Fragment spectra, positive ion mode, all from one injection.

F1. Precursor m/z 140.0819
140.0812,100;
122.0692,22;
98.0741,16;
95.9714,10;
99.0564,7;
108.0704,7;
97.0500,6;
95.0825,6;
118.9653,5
The ion is C6H10N3O+. Eluted at 0.7 min.

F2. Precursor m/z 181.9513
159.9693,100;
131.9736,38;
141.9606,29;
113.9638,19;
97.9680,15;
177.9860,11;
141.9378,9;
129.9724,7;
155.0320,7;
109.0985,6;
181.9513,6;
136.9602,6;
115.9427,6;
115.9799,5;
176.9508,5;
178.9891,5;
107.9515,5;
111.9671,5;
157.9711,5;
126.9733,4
Likely inorganic or metal-containing ion. Confidence 0.80. Eluted at 1.0 min.

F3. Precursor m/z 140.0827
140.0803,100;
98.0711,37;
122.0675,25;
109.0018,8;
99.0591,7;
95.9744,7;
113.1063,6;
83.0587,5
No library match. No formula scored well. Neutral losses: C2H2O to 98.0711. Eluted at 1.3 min.

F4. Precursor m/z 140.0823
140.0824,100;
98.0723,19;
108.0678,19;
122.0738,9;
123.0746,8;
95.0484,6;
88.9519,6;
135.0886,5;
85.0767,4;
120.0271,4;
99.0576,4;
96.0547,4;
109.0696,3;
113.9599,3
C6H10N3O+; most likely C6H9N3O as [M+H]+. No structure assigned. Eluted at 1.6 min.

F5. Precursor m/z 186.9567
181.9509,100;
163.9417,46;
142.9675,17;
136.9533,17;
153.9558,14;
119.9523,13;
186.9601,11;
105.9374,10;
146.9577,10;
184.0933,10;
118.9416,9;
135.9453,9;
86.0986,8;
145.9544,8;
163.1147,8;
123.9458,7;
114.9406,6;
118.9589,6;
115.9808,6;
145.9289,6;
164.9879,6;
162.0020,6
Likely inorganic or metal-containing ion. Confidence 0.80. Eluted at 2.1 min.

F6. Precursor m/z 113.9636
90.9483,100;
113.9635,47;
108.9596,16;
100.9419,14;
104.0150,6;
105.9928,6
Probably not a sample metabolite as such: iron adduct ion, FeC2H4NO+. Confidence 0.96. Eluted at 2.4 min.

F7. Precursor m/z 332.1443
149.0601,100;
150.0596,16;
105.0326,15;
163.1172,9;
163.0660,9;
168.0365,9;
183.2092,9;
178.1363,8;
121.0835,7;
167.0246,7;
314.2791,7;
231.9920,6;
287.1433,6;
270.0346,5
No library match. Ranked ion formulas (unconfirmed): C17H22N3O2S+, score 0.12. Eluted at 2.9 min.

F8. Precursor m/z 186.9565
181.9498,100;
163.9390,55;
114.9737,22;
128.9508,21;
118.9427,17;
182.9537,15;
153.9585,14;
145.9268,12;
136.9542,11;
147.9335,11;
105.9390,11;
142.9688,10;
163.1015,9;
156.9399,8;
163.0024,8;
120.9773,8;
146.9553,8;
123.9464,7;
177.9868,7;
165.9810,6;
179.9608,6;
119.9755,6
Likely inorganic or metal-containing ion. Confidence 0.80. Eluted at 2.9 min.

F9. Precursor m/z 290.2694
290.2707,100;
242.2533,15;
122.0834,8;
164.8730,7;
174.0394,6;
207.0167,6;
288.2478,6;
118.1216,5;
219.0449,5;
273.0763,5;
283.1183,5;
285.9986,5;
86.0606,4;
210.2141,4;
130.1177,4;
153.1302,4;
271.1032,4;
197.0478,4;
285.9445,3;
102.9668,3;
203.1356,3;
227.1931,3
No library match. No formula scored well. By mass alone: 118.1216 C6H16NO+, 86.0606 C4H8NO+. Eluted at 4.2 min.

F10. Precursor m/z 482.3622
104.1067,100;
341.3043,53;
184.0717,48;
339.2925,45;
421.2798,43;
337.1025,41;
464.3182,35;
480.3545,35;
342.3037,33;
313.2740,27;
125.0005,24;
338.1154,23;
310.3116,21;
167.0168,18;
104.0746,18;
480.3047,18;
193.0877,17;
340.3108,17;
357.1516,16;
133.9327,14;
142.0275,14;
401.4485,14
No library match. No formula scored well. By mass alone: 104.1067 C5H14NO+. Eluted at 4.2 min.

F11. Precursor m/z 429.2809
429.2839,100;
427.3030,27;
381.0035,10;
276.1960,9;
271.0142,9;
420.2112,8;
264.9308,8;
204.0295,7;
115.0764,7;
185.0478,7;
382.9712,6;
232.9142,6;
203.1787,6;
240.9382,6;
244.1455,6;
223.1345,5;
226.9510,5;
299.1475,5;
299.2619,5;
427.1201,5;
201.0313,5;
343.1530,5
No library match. No formula scored well. By mass alone: 115.0764 C6H11O2+. Eluted at 4.4 min.

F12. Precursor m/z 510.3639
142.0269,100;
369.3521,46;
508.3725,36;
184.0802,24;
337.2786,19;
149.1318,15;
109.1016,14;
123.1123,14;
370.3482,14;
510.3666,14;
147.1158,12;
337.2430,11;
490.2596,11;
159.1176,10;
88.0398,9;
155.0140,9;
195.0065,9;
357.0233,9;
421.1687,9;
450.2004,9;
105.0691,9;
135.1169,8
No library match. No formula scored well. By mass alone: 159.1176 C12H15+, 135.1169 C10H15+, 109.1016 C8H13+, 88.0398 C3H6NO2+. Eluted at 4.5 min.

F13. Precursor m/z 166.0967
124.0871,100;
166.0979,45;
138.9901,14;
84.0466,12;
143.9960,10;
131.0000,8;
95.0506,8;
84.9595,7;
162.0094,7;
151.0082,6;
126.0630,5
Ion formula probably C8H12N3O+. A better scan would help confirm this. Confidence 0.56. Eluted at 4.5 min.
Peaks:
- 166.0979: C8H12N3O+ (precursor)
- 124.0871: C6H10N3+ (C2H2O lost)

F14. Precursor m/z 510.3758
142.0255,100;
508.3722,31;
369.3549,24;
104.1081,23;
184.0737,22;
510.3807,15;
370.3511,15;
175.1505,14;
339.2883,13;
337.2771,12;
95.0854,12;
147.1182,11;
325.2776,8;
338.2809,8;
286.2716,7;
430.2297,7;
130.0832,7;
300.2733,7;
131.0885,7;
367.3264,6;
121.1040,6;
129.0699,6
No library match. No formula scored well. Neutral losses: C2H8NO4P to 369.3549. By mass alone: 129.0699 C10H9+, 104.1081 C5H14NO+, 95.0854 C7H11+. Eluted at 4.6 min.

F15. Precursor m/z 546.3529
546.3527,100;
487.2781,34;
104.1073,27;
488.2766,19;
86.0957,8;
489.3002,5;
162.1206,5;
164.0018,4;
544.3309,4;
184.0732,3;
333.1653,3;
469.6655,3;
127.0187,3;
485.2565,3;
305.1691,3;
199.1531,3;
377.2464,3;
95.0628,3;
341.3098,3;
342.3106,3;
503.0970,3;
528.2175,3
Probably LPC 18:0, C26H54NO7P, as [M+Na]+. Confidence 0.80. Eluted at 4.7 min.
Peaks:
- 546.3527: C26H54NNaO7P+ (precursor)
- 488.2766: C22H44NNaO7P+ (C4H10 lost)
- 487.2781: C23H45NaO7P+ (C3H9N lost)
- 377.2464: C19H38O5P+
- 104.1073: C5H14NO+
- 86.0957: C5H12N+

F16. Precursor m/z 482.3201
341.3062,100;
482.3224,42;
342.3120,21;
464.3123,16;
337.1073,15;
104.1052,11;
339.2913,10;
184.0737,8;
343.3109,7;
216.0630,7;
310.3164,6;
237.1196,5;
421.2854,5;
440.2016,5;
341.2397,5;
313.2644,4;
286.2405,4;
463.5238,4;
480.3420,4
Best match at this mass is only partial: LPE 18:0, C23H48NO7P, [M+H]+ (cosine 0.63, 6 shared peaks). Ranked ion formulas (unconfirmed): C25H44N3O6+, score 0.09. Eluted at 4.9 min.

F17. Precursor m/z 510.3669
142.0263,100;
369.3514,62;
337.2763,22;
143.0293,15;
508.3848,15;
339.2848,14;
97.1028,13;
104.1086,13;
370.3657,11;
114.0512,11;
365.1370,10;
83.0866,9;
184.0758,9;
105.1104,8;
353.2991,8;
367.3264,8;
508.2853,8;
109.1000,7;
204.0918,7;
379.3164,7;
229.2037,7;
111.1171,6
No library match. No formula scored well. By mass alone: 111.1171 C8H15+, 83.0866 C6H11+. Eluted at 4.9 min.

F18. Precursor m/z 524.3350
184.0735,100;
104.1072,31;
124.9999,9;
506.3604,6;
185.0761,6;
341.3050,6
Probably PC 17:0, C25H50NO8P, as [M+H]+. Confidence 0.75. Eluted at 4.9 min.
Peaks:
- 341.3050: C21H41O3+
- 184.0735: C5H15NO4P+
- 124.9999: C2H6O4P+
- 104.1072: C5H14NO+

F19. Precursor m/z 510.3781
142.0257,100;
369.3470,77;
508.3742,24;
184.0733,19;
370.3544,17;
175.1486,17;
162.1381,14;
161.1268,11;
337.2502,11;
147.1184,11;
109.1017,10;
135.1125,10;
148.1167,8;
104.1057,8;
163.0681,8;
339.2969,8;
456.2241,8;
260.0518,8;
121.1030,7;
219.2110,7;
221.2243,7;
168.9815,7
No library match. No formula scored well. By mass alone: 135.1125 C5H15N2O2+, 109.1017 C8H13+. Eluted at 5.0 min.

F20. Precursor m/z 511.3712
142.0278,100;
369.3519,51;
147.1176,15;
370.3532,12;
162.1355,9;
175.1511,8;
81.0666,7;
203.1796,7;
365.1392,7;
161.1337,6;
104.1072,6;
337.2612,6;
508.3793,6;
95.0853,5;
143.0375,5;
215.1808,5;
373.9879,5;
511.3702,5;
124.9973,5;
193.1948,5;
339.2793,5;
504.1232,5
Ion formula probably C29H53NO4P+. What was isolated is the M+1 isotope of that ion. Confidence 0.52. Eluted at 5.2 min.

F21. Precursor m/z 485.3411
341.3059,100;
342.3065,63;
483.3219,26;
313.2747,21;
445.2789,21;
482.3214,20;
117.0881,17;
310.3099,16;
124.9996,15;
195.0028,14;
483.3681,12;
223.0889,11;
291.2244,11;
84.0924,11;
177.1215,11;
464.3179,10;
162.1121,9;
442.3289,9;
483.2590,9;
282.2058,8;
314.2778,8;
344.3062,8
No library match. Ranked ion formulas (unconfirmed): C26H49N2O4S+, score 0.18. Eluted at 5.2 min.

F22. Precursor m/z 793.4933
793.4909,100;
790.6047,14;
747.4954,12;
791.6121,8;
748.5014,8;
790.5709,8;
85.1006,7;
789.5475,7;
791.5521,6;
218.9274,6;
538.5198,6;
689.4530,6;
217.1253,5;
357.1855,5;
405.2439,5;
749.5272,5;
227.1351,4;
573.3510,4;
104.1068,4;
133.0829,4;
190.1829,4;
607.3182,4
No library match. No formula scored well. By mass alone: 104.1068 C5H14NO+, 85.1006 C6H13+. Eluted at 5.3 min.

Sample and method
MS platform: impact
Run details: method: C18 reverse phase, ESI positive, Maxis Impact HD; run type: blank
Study: Malawi Legume Study
Keywords: Stool, metabolomics
Accession: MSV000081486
